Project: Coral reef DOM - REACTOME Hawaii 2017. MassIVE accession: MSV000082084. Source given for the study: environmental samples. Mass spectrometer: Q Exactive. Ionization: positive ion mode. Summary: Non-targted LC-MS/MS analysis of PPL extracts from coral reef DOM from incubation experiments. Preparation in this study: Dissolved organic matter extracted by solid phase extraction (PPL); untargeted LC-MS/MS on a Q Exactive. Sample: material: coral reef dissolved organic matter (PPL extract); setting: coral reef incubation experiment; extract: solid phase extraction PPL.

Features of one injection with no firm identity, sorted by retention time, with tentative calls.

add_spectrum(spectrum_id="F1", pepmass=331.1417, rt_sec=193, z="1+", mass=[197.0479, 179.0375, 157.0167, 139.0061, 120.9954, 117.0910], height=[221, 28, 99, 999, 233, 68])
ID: No confident formula. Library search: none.

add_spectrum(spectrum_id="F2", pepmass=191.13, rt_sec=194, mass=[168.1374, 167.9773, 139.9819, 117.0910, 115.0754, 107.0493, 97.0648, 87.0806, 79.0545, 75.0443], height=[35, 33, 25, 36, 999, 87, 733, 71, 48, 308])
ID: By mass alone: 75.0443 C3H7O2+. No confident formula. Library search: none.

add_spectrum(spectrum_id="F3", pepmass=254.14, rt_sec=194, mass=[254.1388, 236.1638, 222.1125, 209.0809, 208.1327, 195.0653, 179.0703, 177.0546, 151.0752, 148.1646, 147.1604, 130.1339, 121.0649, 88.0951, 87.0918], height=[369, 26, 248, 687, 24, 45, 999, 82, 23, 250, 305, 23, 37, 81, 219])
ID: By mass alone: 87.0918 C4H11N2+. No confident formula. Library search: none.

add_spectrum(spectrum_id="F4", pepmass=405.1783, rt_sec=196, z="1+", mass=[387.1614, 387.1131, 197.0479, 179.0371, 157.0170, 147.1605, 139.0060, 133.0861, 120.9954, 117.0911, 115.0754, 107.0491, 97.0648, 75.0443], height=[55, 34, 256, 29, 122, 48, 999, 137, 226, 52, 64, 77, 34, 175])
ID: By mass alone: 133.0861 C6H13O3+, 75.0443 C3H7O2+. No confident formula. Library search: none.

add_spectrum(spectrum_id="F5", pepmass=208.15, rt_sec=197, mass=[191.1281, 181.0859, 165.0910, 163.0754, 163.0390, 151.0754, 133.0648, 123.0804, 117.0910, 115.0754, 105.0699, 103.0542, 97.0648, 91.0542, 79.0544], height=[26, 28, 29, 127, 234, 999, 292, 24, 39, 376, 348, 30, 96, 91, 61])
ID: No confident formula. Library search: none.

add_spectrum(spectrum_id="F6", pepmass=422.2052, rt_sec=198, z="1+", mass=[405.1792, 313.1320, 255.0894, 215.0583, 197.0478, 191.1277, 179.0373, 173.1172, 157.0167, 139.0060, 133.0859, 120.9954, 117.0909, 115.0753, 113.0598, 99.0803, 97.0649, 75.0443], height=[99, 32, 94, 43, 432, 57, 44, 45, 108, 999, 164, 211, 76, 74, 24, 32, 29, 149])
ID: By mass alone: 75.0443 C3H7O2+. No confident formula. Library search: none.

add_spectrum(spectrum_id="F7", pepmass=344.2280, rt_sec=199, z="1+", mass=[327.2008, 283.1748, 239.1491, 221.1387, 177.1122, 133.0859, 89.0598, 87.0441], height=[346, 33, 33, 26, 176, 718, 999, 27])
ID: By mass alone: 89.0598 C4H9O2+. Possible markers: 89.0598 (polyethylene glycol unit). No confident formula. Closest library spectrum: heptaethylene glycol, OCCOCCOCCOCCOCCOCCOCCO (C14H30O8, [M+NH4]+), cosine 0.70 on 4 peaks; too weak to name it.

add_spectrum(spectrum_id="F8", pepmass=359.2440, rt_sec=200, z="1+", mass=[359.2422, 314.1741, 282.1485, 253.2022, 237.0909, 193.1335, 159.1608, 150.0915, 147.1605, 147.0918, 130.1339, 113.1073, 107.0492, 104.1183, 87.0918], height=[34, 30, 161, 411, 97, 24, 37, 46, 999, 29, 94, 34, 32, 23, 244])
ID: By mass alone: 147.1605 C6H19N4+, 130.1339 C6H16N3+, 87.0918 C4H11N2+. No confident formula. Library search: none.

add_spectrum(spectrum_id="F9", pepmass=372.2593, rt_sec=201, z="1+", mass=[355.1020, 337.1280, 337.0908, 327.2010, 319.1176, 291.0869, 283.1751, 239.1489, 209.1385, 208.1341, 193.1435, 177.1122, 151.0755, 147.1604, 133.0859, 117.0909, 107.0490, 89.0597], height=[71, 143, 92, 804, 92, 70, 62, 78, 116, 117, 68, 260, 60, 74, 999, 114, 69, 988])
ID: By mass alone: 147.1604 C6H19N4+, 89.0597 C4H9O2+. Possible markers: 89.0597 (polyethylene glycol unit). No confident formula. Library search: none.

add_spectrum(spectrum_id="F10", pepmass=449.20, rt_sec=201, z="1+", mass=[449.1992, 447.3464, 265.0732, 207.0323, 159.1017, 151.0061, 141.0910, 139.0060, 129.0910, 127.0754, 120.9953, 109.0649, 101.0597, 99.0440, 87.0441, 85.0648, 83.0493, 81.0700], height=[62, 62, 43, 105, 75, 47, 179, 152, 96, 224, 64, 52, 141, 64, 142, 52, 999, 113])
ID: By mass alone: 87.0441 C4H7O2+, 83.0493 C5H7O+, 81.0700 C6H9+. No confident formula. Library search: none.

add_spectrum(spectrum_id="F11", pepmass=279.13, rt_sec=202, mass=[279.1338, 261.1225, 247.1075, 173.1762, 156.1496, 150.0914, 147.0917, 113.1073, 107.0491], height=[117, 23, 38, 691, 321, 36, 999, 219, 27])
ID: By mass alone: 113.1073 C6H13N2+. No confident formula. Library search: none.

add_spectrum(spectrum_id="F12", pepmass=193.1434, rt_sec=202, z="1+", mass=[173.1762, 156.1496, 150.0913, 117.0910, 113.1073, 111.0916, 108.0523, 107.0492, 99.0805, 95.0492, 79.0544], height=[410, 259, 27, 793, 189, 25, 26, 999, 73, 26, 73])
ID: By mass alone: 113.1073 C6H13N2+. No confident formula. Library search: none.

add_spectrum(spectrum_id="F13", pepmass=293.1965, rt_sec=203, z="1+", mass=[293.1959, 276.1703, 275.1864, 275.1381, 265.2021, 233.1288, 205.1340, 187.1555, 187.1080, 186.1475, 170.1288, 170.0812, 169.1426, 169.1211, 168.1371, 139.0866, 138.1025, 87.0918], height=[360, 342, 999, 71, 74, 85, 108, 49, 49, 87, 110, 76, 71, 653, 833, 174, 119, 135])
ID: By mass alone: 138.1025 C7H12N3+, 87.0918 C4H11N2+. No confident formula. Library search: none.

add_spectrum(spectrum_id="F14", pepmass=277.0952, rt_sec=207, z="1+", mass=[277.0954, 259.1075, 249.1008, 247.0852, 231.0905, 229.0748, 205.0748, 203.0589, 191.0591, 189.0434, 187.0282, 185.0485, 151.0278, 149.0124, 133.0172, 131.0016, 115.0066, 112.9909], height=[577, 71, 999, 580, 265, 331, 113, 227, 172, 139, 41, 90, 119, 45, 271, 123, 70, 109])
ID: Likely calcium adduct ion: CaC10H21O6+. (p = 0.95)

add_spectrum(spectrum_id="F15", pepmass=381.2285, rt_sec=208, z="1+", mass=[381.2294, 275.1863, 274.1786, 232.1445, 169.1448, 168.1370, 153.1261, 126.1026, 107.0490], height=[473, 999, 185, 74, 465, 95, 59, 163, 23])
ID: By mass alone: 126.1026 C6H12N3+. No confident formula. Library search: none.
